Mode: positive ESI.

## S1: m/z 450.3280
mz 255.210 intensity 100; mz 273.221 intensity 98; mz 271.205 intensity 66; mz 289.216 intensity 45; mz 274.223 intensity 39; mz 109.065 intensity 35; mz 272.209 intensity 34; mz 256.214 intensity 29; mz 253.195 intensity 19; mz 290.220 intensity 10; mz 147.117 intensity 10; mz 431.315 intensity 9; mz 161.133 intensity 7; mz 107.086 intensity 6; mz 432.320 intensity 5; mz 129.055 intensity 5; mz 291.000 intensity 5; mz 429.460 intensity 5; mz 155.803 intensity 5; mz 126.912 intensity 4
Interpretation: The ion is C27H45O5+. Likely class: Steroids and steroid derivatives. What was isolated is the M+1 isotope of that ion. (p = 0.97). Retention 380 s.

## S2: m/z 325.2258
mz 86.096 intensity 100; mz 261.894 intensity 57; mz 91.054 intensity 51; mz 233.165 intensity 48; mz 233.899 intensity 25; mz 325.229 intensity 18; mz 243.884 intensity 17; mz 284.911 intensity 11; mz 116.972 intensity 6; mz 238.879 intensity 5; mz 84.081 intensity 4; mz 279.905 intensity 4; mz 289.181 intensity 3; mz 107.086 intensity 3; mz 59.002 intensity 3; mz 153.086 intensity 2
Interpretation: [M]+ of C21H29N2O, probably Denatonium, CC[N+](CC)(CC(=O)Nc1c(C)cccc1C)Cc1ccccc1. Likely class: Carboxylic acids and derivatives. (p = 0.89). Retention 387 s.
Chance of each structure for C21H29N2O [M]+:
Denatonium, CC[N+](CC)(CC(=O)Nc1c(C)cccc1C)Cc1ccccc1, p=0.89
something else, p=0.11

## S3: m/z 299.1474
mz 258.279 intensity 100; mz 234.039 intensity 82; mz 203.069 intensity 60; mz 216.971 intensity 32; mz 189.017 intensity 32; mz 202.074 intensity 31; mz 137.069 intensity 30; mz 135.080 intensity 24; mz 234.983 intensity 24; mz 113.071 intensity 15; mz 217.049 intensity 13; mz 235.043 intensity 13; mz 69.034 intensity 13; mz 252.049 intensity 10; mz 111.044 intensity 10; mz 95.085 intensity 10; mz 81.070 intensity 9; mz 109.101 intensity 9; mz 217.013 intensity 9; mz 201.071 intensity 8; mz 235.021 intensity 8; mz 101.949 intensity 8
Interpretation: Tentative composition C15H23O6+. This scan alone may not settle the call. Much of the strong signal is not assigned to this ion. Retention 376 s.

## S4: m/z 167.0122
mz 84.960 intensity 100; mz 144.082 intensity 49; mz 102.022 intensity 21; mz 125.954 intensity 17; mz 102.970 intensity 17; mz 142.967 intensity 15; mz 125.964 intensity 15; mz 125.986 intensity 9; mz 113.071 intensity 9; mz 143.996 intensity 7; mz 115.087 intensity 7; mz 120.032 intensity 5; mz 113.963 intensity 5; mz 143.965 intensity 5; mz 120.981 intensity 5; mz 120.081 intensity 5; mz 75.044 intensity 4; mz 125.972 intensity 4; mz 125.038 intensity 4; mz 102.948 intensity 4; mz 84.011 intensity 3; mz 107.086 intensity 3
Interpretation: Likely calcium adduct ion: CaC5H7N2O2+. (p = 0.60). Retention 379 s.

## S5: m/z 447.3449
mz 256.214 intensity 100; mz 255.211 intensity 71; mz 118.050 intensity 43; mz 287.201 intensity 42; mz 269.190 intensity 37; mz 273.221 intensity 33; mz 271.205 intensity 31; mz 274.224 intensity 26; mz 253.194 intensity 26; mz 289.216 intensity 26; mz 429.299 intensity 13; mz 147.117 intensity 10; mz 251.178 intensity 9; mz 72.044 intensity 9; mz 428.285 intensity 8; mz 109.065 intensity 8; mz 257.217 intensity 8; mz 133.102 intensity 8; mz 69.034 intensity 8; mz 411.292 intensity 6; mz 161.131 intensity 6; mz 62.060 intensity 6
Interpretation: Fragment formulas: 289.216 C19H29O2+, 287.201 C19H27O2+, 273.221 C19H29O+, 271.205 C19H27O+, 255.211 C19H27+, 147.117 C11H15+. Tentative composition C28H47O4+. Much of the strong signal is not assigned to this ion. Retention 381 s.

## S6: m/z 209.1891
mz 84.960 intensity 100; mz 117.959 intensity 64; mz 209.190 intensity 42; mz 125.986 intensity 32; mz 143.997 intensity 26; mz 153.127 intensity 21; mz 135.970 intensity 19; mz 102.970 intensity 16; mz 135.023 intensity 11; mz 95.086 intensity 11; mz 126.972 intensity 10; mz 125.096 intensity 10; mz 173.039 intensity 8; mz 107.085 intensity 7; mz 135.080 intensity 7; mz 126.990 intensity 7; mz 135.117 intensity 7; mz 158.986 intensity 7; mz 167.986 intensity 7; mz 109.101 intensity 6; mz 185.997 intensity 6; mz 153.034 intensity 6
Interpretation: Main product ions: 153.127 C10H17O+, 125.096 C8H13O+, 95.086 C7H11+. Tentative composition C14H25O+. Much of the strong signal is not assigned to this ion. Retention 376 s.

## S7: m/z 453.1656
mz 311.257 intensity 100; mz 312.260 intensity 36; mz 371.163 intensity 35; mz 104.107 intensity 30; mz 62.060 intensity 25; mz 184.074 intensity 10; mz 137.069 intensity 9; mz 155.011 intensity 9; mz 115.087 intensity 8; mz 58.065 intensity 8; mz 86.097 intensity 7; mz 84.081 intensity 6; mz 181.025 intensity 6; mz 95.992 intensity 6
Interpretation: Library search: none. No confident formula. By mass alone: 115.087 C5H11N2O+, 104.107 C5H14NO+, 86.097 C5H12N+, 62.060 C2H8NO+, 58.065 C3H8N+. Retention 385 s.

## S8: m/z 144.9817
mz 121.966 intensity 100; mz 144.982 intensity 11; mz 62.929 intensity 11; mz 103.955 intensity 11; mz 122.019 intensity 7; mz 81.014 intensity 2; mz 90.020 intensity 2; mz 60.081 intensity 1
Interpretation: Reads as inorganic or metal-containing ion. (p = 0.80). Retention 385 s.

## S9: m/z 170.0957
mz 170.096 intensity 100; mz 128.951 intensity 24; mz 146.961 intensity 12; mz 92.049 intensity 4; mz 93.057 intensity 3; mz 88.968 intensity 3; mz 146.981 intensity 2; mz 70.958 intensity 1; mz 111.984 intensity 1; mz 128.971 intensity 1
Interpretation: Tentative composition C12H12N+. Retention 375 s.

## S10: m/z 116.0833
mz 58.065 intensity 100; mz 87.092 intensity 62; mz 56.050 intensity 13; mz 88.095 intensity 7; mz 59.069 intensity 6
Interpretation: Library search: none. No confident formula. By mass alone: 58.065 C3H8N+, 56.050 C3H6N+. Retention 388 s.

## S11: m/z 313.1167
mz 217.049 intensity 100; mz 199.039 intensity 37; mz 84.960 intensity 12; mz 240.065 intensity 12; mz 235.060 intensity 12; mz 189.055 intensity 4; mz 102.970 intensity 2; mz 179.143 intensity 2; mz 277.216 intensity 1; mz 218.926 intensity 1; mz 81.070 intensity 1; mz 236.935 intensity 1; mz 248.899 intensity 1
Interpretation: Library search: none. Formula candidates: C17H17N2O4+ 0.78. If right, neutral C17H16N2O4, [M+H]+. Under C17H17N2O4+: assigned ions: 240.065 C14H10NO3+, 217.049 C12H9O4+, 199.039 C12H7O3+, 189.055 C11H9O3+. Retention 376 s.

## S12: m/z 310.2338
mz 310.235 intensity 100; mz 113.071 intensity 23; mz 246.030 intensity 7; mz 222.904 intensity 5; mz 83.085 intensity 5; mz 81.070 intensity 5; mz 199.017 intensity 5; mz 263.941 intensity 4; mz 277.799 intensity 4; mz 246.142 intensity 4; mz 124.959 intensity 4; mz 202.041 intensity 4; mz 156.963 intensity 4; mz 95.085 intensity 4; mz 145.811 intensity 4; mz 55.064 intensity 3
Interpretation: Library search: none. No confident formula. By mass alone: 95.085 C7H11+, 83.085 C6H11+, 81.070 C6H9+. Retention 379 s.

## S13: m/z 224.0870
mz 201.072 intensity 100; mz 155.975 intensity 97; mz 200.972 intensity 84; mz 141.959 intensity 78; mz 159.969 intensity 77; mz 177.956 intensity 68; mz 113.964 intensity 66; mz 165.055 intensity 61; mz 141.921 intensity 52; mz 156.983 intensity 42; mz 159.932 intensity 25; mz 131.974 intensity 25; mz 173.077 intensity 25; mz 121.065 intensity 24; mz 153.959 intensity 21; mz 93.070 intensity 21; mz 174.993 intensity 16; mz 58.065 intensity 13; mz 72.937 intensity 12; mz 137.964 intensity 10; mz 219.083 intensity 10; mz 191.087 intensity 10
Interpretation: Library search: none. No confident formula. By mass alone: 121.065 C8H9O+, 93.070 C7H9+, 58.065 C3H8N+. Retention 387 s.

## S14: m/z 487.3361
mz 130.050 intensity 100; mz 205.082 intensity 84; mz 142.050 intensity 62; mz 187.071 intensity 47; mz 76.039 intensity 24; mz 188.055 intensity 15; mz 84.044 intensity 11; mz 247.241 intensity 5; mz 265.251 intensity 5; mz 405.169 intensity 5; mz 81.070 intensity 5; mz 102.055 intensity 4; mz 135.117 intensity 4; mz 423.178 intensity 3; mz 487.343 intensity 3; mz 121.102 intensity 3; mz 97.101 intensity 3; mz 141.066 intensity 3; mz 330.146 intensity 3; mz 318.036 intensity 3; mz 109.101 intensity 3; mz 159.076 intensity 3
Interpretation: Fragment formulas: 205.082 C7H13N2O5+, 188.055 C7H10NO5+, 187.071 C7H11N2O4+, 142.050 C6H8NO3+, 130.050 C5H8NO3+, 76.039 C2H6NO2+. C25H47N2O7+; most likely C25H46N2O7 as [M+H]+. No structure assigned. (p = 0.81). Retention 379 s.
Chance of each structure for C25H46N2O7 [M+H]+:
CCCCCCC(O)CCCCCCCCCCC(=O)NC(CCC(=O)NCC(=O)O)C(=O)O (in silico), p=0.17
something else, p=0.83

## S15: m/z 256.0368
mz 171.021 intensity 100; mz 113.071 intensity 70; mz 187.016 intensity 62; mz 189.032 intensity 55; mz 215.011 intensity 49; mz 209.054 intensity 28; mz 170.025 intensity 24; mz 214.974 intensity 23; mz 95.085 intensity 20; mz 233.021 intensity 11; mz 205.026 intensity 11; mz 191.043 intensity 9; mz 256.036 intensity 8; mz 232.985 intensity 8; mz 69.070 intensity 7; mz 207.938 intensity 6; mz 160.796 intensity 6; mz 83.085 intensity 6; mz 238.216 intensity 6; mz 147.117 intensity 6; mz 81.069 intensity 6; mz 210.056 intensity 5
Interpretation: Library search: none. No confident formula. By mass alone: 113.071 C5H9N2O+, 81.069 C6H9+, 69.070 C5H9+. Retention 376 s.

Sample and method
Sample origin: Equus quagga boehmi
Instrument: Q Exactive
Sample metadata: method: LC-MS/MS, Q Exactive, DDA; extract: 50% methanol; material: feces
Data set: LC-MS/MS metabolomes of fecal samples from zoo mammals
